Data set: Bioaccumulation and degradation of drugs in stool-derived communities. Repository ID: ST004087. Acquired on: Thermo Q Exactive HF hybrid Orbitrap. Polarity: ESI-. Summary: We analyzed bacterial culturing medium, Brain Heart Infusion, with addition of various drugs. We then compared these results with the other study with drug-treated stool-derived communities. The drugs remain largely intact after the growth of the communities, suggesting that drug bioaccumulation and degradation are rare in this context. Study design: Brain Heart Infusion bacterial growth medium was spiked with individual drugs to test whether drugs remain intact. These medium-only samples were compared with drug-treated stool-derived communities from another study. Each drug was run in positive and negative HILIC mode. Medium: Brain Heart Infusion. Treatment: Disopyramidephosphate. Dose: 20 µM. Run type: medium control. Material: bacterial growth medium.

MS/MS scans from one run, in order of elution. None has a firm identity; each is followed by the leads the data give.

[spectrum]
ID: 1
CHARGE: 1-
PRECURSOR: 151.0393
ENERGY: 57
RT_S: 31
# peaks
107.0494;100 C7H7O- (CO2 lost)
151.0393;6 C8H7O3- precursor
Annotation: Likely formula C8H8O3 ([M-H]-, ion C8H7O3-). Likely class: Benzene and substituted derivatives.
Possible structures for C8H8O3 [M-H]- (probability): 0.28 2-Hydroxyphenylacetic acid, O=C(O)Cc1ccccc1O | 0.08 4-hydroxy-3-methylbenzoic acid, Cc1cc(C(=O)O)ccc1O | 0.07 3-Methylsalicylic acid, Cc1cccc(C(=O)O)c1O | 0.06 6-Methylsalicylic acid, Cc1cccc(O)c1C(=O)O | 0.04 5-Methylsalicylic acid, Cc1ccc(O)c(C(=O)O)c1 | 0.47 something else

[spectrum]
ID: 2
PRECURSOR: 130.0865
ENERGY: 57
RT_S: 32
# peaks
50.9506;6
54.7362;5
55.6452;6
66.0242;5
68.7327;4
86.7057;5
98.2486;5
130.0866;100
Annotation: The ion is C6H12NO2-. Possibly formed in the source.

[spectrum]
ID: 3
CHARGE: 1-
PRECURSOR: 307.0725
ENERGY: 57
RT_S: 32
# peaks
165.0449;14
167.0610;5 C11H7N2- (C6H4O4 lost)
191.0602;14 C13H7N2- (C4H4O4 lost)
204.0693;10
205.0769;68 C14H9N2- (C3H2O4 lost)
233.0718;87 C15H9N2O- (C2H2O3 lost)
263.0827;100 C16H11N2O2- (CO2 lost)
307.0726;97 C17H11N2O4- precursor
Annotation: [M-H]- of C17H12N2O4, probably Flazin, O=C(O)c1cc2c([nH]c3ccccc32)c(-c2ccc(CO)o2)n1. Likely class: Harmala alkaloids.
Possible structures for C17H12N2O4 [M-H]- (probability): 0.75 Flazin, O=C(O)c1cc2c([nH]c3ccccc32)c(-c2ccc(CO)o2)n1 | 0.25 something else

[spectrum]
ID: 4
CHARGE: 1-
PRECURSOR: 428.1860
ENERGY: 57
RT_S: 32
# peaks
55.0697;13
200.0376;41 C8H10NO3S-
227.1395;26 C11H19N2O3-
278.9012;12
373.4455;12
428.1869;100 C19H30N3O6S- precursor
Annotation: Tentative composition C19H30N3O6S-.

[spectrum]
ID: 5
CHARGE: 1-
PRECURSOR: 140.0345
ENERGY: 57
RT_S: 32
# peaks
96.0085;11 C4H2NO2- (C2H4O lost)
124.0028;21
125.0110;26
140.0345;100 C6H6NO3- precursor
Annotation: Likely formula C6H7NO3 ([M-H]-, ion C6H6NO3-).

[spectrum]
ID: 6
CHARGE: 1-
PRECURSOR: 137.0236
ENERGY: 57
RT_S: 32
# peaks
93.0337;100 C6H5O- (CO2 lost)
137.0239;12 C7H5O3- precursor
Annotation: Tentatively Salicylic acid, O=C(O)c1ccccc1O (C7H6O3, [M-H]-).
Possible structures for C7H6O3 [M-H]- (probability): 0.54 Salicylic acid, O=C(O)c1ccccc1O | 0.13 4-Hydroxybenzoic acid, O=C(O)c1ccc(O)cc1 | 0.04 5-oxocyclohexa-1,3-diene-1-carboxylic acid, O=C1C=CC=C(C(=O)O)C1 | 0.29 something else

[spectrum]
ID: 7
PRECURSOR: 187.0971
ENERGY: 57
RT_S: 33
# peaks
74.9898;6
87.1246;5
92.9949;5
97.0649;14 C6H9O- (C3H6O3 lost)
99.9250;8
102.9481;6
107.0504;6 C7H7O- (C2H8O3 lost)
115.0943;6
116.0711;8
116.9952;10
125.0963;100 C8H13O- (CH2O3 lost)
126.9992;5
130.0864;8
131.0898;15
142.0858;8
143.0902;64
147.0060;6
187.0969;83 C9H15O4- precursor
Annotation: [M-H]- of C9H16O4, probably Azelaic acid, O=C(O)CCCCCCCC(=O)O.
Possible structures for C9H16O4 [M-H]- (probability): 0.71 Azelaic acid, O=C(O)CCCCCCCC(=O)O | 0.08 3,4-dimethylheptanedioic acid, CC(CCC(=O)O)C(C)CC(=O)O | 0.07 3-ethylheptanedioic acid, CCC(CCCC(=O)O)CC(=O)O | 0.14 something else

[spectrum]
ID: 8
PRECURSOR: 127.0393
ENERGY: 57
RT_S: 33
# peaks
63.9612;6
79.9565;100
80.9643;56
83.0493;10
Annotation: Reads as inorganic or metal-containing ion. The spectrum may be mixed.

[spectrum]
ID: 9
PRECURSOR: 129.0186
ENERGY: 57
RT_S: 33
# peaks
79.9563;22
80.9640;14
81.9523;26
82.9601;14
85.0287;100 C4H5O2- (CO2 lost)
124.8479;8
129.0179;9 C5H5O4- precursor
Annotation: Likely formula C5H6O4 ([M-H]-, ion C5H5O4-).
Possible structures for C5H6O4 [M-H]- (probability): 0.11 Citraconic acid, CC(=CC(=O)O)C(=O)O | 0.07 Itaconic acid, C=C(CC(=O)O)C(=O)O | 0.05 2-(4-oxooxetan-2-yl)acetic acid, O=C(O)CC1CC(=O)O1 | 0.03 3-acetyloxirane-2-carboxylic acid, CC(=O)C1OC1C(=O)O | 0.74 something else

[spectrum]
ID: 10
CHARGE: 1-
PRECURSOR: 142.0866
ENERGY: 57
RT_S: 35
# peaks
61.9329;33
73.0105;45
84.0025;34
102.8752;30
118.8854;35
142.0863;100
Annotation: Tentative composition C7H12NO2-. Much of the strong signal is not assigned to this ion.

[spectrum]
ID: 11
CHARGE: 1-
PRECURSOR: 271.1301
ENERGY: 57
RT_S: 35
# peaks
60.8893;18
61.9832;17
88.0394;67 C3H6NO2- (C9H13NO3 lost)
116.0706;49 C5H10NO2- (C7H9NO3 lost)
130.0862;45 C6H12NO2- (C6H7NO3 lost)
136.9416;21
150.0708;18
182.0820;31 C9H12NO3- (C3H7NO2 lost)
185.1667;21
188.9473;23
199.1816;33
227.1401;44 C11H19N2O3- (CO2 lost)
271.1292;100 C12H19N2O5- precursor
Annotation: Tentative composition C12H19N2O5-. The spectrum may be mixed.

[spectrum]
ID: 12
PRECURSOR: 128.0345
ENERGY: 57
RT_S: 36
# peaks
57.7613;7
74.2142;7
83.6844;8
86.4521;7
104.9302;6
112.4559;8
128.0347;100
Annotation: Tentative composition C5H6NO3-. A better scan would help confirm this.

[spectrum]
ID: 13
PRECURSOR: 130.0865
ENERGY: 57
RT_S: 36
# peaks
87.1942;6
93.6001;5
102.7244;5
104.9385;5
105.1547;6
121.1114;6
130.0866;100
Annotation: Tentative composition C6H12NO2-. A better scan would help confirm this.

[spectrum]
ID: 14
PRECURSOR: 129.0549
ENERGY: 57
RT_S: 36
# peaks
52.5115;10
54.1868;11
57.1993;12
68.9948;12
74.6470;12
85.0286;100 C4H5O2- (C2H4O lost)
89.3528;14
93.5965;12
94.7660;11
129.0548;25 C6H9O3- precursor
Annotation: Likely formula C6H10O3 ([M-H]-, ion C6H9O3-). A better scan would help confirm this.
Possible structures for C6H10O3 [M-H]- (probability): 0.31 2-Oxohexanoic acid, CCCCC(=O)C(=O)O | 0.06 4-methyl-2-oxopentanoic acid, CC(C)CC(=O)C(=O)O | 0.04 4-hydroxy-2-methylidenepentanoic acid, C=C(CC(C)O)C(=O)O | 0.59 something else

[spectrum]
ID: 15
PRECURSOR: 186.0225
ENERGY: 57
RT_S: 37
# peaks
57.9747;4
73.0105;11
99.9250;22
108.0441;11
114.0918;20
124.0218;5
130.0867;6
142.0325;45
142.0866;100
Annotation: Tentative composition C7H8NO3S-. Much of the strong signal is not assigned to this ion. The spectrum may be mixed.

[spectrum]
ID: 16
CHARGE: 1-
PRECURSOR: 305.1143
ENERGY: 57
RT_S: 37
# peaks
79.9564;43
81.9686;28
259.1088;100 C14H15N2O3- (CH2O2 lost)
Annotation: The ion is C15H17N2O5-. A better scan would help confirm this.

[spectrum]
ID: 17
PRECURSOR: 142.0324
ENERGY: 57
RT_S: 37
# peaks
52.9787;23
54.0092;21
57.9748;33 CNS- (C5H8O lost)
73.0107;70 C3H5S- (C3H3NO lost)
84.0050;32
142.0326;100 C6H8NOS- precursor
Annotation: Tentative composition C6H8NOS-. A better scan would help confirm this.

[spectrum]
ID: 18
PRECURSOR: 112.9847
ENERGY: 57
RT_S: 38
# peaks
68.9948;100 CF3- (CO2 lost)
97.9294;8
112.9847;5 C2F3O2- precursor
Annotation: [M-H]- of C2HF3O2, probably Trifluoroacetic acid, O=C(O)C(F)(F)F. Likely class: Carboxylic acids and derivatives.
Possible structures for C2HF3O2 [M-H]- (probability): 0.82 Trifluoroacetic acid, O=C(O)C(F)(F)F | 0.18 something else

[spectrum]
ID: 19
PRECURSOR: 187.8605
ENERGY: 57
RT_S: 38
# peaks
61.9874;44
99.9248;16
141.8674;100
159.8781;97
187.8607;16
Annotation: Reads as inorganic or metal-containing ion.

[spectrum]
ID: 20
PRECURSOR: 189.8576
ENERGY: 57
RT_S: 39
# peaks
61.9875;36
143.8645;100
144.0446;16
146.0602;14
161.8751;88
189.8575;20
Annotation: Reads as inorganic or metal-containing ion. A better scan would help confirm this.

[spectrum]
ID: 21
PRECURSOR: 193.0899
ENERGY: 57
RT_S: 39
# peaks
79.9565;100
80.9642;8 HO3S- (C8H16 lost)
193.0898;96 C8H17O3S- precursor
Annotation: Likely formula C8H18O3S ([M-H]-, ion C8H17O3S-).
Possible structures for C8H18O3S [M-H]- (probability): 0.48 octane-1-sulfonic acid, CCCCCCCCS(=O)(=O)O | 0.52 something else

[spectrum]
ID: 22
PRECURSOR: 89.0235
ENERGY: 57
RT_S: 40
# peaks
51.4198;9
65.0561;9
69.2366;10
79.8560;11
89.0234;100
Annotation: The ion is C3H5O3-. A better scan would help confirm this.

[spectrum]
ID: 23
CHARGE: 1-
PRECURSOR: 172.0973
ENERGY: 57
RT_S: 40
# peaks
128.1077;5 C7H14NO- (CO2 lost)
130.0866;100 C6H12NO2- (C2H2O lost)
172.0973;24 C8H14NO3- precursor
Annotation: [M-H]- of C8H15NO3; a weak lead is N-acetyl-l-leucine, CC(=O)NC(CC(C)C)C(=O)O or something close to it. Likely class: Carboxylic acids and derivatives.
Possible structures for C8H15NO3 [M-H]- (probability): 0.52 N-acetyl-l-leucine, CC(=O)NC(CC(C)C)C(=O)O | 0.19 N-Acetyl-allo-isoleucine, CCC(C)C(NC(C)=O)C(=O)O | 0.29 something else

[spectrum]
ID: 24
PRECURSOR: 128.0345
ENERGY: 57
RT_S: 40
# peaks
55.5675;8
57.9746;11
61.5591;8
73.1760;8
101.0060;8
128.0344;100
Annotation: Tentative composition C5H6NO3-. A better scan would help confirm this.

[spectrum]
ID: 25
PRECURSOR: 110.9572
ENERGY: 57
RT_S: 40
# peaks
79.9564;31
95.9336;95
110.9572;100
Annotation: Tentatively (sulfanylsulfonyl)methane, CS(=O)(=O)S (CH4O2S2, [M-H]-). Likely class: Sulfonyls.
Possible structures for CH4O2S2 [M-H]- (probability): 0.53 (sulfanylsulfonyl)methane, CS(=O)(=O)S | 0.14 sulfinosulfanylmethane, CSS(=O)O | 0.33 something else
